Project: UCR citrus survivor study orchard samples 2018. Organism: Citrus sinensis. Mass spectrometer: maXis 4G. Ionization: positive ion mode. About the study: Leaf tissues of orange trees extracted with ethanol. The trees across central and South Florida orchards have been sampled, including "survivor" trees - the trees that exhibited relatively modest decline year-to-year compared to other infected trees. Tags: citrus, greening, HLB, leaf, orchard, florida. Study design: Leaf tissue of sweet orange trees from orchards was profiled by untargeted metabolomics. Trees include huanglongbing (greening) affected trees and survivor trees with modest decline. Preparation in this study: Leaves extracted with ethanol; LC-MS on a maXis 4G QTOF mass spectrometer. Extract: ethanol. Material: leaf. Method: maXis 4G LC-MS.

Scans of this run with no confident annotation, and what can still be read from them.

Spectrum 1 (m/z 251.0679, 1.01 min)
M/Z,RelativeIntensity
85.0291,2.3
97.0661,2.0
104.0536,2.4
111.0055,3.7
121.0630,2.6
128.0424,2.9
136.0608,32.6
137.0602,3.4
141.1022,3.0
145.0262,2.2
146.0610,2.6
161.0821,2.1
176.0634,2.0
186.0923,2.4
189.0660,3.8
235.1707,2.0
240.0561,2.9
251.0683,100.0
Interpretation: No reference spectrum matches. Formula: undetermined. Low-mass fragments fit 161.0821 C8H9N4+, 141.1022 C7H13N2O+, 137.0602 C8H9O2+.

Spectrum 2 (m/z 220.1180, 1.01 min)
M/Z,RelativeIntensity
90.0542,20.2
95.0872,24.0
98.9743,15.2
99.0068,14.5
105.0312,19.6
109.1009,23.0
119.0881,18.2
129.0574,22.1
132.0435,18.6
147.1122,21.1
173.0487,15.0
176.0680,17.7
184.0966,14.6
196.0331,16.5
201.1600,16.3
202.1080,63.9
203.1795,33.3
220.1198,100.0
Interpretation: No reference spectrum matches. Formula: undetermined. Precursor loses H2O to 202.1080, 2 H2O to 184.0966. Low-mass fragments fit 147.1122 C6H15N2O2+, 90.0542 C3H8NO2+.

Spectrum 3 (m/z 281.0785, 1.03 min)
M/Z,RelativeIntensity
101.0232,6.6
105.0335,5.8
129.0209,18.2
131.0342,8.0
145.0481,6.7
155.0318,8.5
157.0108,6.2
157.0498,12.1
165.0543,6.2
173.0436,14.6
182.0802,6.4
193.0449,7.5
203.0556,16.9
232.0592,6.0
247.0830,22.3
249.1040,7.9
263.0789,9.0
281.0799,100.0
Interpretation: Tentative composition C15H14NaO4+. This scan alone may not settle the call.

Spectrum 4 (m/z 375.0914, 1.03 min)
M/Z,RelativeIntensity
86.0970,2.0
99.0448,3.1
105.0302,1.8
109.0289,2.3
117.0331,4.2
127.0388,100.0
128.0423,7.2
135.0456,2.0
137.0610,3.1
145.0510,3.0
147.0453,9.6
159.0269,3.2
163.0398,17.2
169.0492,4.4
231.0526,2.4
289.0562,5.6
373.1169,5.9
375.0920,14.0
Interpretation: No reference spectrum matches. Candidate ion formulas, none certain: C14H14F3N4O5+ (88% of fragment height). Low-mass fragments fit 127.0388 C6H7O3+.

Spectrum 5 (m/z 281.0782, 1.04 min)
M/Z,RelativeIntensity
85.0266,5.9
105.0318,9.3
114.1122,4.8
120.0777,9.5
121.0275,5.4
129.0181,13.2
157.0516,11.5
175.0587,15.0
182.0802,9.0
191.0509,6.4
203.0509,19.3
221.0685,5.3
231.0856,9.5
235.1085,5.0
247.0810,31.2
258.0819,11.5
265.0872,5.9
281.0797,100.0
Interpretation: Tentative composition C15H14NaO4+. This scan alone may not settle the call.

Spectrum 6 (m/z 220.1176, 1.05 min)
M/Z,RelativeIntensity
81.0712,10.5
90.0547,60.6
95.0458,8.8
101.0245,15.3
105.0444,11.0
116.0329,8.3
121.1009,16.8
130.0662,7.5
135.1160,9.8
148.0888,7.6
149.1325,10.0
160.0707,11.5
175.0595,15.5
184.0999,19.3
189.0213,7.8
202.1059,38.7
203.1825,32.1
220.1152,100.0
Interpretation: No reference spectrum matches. Formula: undetermined. Precursor loses H2O to 202.1059, C2H7N to 175.0595. Low-mass fragments fit 105.0444 C6H5N2+, 90.0547 C3H8NO2+.

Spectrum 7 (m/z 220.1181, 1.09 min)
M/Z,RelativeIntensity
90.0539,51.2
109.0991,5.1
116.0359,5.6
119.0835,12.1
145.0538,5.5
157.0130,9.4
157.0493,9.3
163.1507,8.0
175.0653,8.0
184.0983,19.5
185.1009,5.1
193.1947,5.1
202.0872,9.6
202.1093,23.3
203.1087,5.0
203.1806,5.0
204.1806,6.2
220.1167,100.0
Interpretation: [M+H]+ of C9H17NO5; best candidate, uncertain: pantothenic acid, CC(C)(CO)C(O)C(=O)NCCC(=O)O.

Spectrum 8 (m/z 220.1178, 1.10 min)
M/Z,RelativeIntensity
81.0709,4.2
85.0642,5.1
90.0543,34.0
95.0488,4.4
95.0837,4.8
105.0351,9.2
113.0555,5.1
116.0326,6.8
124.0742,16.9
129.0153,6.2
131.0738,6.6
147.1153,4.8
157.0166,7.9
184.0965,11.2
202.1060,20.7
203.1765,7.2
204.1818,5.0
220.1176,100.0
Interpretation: [M+H]+ of C9H17NO5; best candidate, uncertain: pantothenic acid, CC(C)(CO)C(O)C(=O)NCCC(=O)O.

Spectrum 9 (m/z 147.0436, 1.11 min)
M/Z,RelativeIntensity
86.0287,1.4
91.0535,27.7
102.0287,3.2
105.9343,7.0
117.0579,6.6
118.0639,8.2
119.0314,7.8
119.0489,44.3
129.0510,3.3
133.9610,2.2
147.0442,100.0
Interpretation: Tentative composition C9H7O2+. (p = 0.51).
Annotated peaks: m/z 91.0535 C7H7+; m/z 119.0489 C8H7O+; m/z 147.0442 precursor

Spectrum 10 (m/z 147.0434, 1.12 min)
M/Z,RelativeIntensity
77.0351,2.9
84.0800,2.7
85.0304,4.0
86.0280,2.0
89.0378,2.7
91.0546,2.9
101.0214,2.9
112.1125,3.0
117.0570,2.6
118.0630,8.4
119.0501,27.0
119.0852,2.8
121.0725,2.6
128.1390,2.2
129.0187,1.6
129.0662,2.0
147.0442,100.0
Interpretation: Ion formula C9H7O2+; adduct and structure open. This scan alone may not settle the call.

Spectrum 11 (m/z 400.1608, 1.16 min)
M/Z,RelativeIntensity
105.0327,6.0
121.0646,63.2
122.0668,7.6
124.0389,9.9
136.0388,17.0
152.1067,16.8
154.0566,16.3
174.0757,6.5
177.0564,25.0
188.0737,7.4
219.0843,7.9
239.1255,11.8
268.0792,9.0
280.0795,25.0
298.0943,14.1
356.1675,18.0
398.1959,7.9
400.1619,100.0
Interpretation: C18H26NO9+; most likely C18H25NO9 as [M+H]+. No structure assigned. Likely class: Organooxygen compounds. This scan alone may not settle the call. (p = 0.92).
Structure candidates for C18H25NO9 [M+H]+, most likely first: CNCCc1ccc(OC2OC(COC(=O)CC(=O)O)C(O)C(O)C2O)cc1 (in silico), p=0.20; not listed, p=0.80
Annotated peaks: m/z 105.0327 C7H5O+; m/z 121.0646 C8H9O+; m/z 124.0389 C6H6NO2+; m/z 136.0388 C7H6NO2+; m/z 152.1067 C9H14NO+; m/z 174.0757 C7H12NO4+; m/z 177.0564 C13H7N+•; m/z 400.1619 precursor

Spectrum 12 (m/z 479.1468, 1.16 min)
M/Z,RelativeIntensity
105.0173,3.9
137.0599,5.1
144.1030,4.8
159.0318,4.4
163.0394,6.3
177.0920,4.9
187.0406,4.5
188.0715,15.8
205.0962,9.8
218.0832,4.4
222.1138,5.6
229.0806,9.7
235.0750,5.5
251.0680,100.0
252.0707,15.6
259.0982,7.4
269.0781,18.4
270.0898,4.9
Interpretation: Ion formula C28H24NaO6+; adduct and structure open. This scan alone may not settle the call. (p = 0.96).
Annotated peaks: m/z 137.0599 C8H9O2+; m/z 163.0394 C9H7O3+; m/z 235.0750 C16H11O2+; m/z 251.0680 C14H12NaO3+; m/z 269.0781 C14H14NaO4+

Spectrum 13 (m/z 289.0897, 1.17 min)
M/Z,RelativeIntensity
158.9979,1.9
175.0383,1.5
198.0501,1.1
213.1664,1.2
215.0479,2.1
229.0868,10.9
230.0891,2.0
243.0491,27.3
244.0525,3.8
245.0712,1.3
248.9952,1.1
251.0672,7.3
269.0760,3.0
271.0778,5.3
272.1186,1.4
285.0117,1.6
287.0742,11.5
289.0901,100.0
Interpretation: Tentative composition C10H18NaO8+. The call may need more than this one scan.

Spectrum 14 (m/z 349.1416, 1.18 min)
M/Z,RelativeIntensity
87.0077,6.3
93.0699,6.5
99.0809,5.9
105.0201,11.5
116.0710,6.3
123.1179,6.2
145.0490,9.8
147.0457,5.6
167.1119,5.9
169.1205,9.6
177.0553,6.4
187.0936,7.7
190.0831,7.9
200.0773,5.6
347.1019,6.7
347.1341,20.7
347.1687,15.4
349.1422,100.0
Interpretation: Ion formula C20H22NaO4+; adduct and structure open. Another ion of the same compound would help confirm this.

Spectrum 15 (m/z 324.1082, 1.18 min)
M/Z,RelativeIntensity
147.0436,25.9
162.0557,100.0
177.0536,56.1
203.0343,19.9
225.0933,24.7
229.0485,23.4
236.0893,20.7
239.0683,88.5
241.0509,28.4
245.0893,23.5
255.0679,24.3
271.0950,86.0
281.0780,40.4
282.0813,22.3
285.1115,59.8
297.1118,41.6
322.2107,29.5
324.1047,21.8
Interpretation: Ion formula C15H18NO7+; adduct and structure open. This scan alone may not settle the call.

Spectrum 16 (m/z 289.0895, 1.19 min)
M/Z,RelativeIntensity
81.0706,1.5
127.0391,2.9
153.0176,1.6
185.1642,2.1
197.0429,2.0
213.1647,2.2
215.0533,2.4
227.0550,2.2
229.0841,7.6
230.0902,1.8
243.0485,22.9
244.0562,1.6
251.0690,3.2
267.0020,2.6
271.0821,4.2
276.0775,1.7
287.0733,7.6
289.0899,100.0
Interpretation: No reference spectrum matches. Formula: undetermined. Precursor loses C2H6O to 243.0485. Low-mass fragments fit 127.0391 C6H7O3+.

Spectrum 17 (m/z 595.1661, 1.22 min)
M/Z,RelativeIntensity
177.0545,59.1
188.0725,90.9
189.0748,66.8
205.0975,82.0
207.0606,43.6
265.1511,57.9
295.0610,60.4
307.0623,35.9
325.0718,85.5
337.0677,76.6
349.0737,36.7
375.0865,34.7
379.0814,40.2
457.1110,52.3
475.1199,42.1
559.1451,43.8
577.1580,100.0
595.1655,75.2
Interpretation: Ion formula C27H31O15+; adduct and structure open.

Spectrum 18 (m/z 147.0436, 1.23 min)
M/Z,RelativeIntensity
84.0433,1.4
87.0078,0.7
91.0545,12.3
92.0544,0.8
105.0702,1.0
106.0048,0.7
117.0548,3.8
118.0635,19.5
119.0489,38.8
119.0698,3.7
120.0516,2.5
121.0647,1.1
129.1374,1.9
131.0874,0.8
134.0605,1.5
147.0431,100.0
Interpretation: Ion formula C9H7O2+; adduct and structure open. This scan alone may not settle the call. (p = 0.97).
Annotated peaks: m/z 91.0545 C7H7+; m/z 119.0489 C8H7O+; m/z 147.0431 precursor

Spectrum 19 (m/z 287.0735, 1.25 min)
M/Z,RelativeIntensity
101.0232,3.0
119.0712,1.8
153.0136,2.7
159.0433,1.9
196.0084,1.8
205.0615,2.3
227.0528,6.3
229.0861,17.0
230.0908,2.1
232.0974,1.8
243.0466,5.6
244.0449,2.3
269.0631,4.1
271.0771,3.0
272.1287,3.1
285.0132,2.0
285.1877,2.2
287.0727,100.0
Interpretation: Tentative composition C10H16NaO8+. This scan alone may not settle the call.

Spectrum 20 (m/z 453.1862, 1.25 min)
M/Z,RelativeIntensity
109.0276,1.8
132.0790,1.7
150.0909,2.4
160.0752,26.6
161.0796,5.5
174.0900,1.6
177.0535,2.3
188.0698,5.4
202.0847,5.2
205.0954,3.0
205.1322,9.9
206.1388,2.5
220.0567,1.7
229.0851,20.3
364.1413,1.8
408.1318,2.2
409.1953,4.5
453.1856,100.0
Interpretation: C21H29N2O9+; most likely C21H28N2O9 as [M+H]+. No structure assigned. (p = 0.89).
Structure candidates for C21H28N2O9 [M+H]+, most likely first: CN(C)CCc1c[nH]c2ccc(OC3OC(COC(=O)CC(=O)O)C(O)C(O)C3O)cc12 (in silico), p=0.12; CN(C)CCc1c[nH]c2cccc(OC3OC(COC(=O)CC(=O)O)C(O)C(O)C3O)c12 (in silico), p=0.06; not listed, p=0.82
Annotated peaks: m/z 109.0276 C6H5O2+; m/z 150.0909 C9H12NO+; m/z 160.0752 C10H10NO+; m/z 188.0698 C11H10NO2+; m/z 206.1388 C9H20NO4+; m/z 229.0851 C14H13O3+; m/z 409.1953 C20H29N2O7+; m/z 453.1856 precursor

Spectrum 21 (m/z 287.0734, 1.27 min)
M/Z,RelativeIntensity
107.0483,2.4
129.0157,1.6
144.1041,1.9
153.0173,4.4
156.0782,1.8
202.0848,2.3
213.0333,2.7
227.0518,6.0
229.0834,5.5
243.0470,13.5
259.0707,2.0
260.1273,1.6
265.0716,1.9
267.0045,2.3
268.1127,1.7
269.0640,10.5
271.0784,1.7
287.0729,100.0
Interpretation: Tentative composition C10H16NaO8+. (p = 0.59).
Annotated peaks: m/z 107.0483 C7H7O+; m/z 129.0157 C3H6NaO4+; m/z 153.0173 C7H5O4+; m/z 227.0518 C8H12NaO6+; m/z 243.0470 C8H12NaO7+; m/z 269.0640 C10H14NaO7+; m/z 287.0729 precursor

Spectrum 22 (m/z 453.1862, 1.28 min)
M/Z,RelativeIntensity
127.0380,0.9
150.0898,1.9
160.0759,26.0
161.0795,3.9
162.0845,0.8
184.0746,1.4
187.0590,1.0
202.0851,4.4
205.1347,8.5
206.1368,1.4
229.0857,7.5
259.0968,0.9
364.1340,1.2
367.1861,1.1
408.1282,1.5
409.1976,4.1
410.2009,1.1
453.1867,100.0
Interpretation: Tentative composition C24H30NaO7+. This scan alone may not settle the call.

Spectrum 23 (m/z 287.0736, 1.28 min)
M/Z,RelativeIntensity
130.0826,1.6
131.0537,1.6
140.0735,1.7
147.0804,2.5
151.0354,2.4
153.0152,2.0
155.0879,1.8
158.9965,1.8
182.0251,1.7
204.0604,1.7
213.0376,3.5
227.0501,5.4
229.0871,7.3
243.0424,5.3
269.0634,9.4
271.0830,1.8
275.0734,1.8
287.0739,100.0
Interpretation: Tentative composition C10H16NaO8+.

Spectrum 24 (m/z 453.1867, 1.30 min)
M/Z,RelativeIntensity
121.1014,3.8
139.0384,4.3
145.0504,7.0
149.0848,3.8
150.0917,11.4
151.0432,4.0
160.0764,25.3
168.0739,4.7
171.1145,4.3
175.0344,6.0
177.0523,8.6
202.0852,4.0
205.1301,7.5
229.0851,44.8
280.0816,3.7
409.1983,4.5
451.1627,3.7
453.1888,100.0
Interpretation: Tentative composition C24H30NaO7+. This scan alone may not settle the call. (p = 0.81).
Annotated peaks: m/z 121.1014 C9H13+; m/z 139.0384 C7H7O3+; m/z 145.0504 C6H9O4+; m/z 177.0523 C8H10NaO3+; m/z 229.0851 C14H13O3+; m/z 409.1983 C23H30NaO5+; m/z 453.1888 precursor

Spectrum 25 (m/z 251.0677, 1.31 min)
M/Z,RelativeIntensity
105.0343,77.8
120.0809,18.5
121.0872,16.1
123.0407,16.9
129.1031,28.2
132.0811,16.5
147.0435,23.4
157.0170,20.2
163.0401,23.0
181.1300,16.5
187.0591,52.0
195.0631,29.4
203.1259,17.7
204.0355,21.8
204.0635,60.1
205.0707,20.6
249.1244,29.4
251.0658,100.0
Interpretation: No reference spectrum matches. Formula: undetermined. Low-mass fragments fit 132.0811 C9H10N+, 120.0809 C8H10N+.
